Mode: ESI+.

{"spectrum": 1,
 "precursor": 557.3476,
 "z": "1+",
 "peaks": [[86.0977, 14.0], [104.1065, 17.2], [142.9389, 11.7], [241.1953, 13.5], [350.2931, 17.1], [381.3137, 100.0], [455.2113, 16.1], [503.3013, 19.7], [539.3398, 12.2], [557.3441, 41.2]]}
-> Neutral losses: H2O to 539.3398. Small ions: 104.1065 C5H14NO+. Formula: undetermined. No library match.

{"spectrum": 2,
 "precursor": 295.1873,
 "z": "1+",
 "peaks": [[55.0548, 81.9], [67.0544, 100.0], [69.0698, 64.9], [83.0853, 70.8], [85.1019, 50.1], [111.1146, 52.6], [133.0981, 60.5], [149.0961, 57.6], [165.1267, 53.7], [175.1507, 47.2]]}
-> Small ions: 85.1019 C6H13+, 83.0853 C6H11+, 69.0698 C5H9+, 67.0544 C5H7+, 55.0548 C4H7+. Formula: undetermined. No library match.

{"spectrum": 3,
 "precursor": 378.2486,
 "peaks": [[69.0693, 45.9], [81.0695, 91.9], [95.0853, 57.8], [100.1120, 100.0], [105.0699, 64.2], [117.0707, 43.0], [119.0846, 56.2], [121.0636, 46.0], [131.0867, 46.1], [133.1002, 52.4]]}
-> Small ions: 133.1002 C10H13+, 119.0846 C9H11+, 105.0699 C8H9+, 100.1120 C6H14N+, 95.0853 C7H11+, 81.0695 C6H9+, 69.0693 C5H9+. Formula: undetermined. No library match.

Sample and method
Source: Homo sapiens
MS platform: 6545 Q-TOF LC/MS
Study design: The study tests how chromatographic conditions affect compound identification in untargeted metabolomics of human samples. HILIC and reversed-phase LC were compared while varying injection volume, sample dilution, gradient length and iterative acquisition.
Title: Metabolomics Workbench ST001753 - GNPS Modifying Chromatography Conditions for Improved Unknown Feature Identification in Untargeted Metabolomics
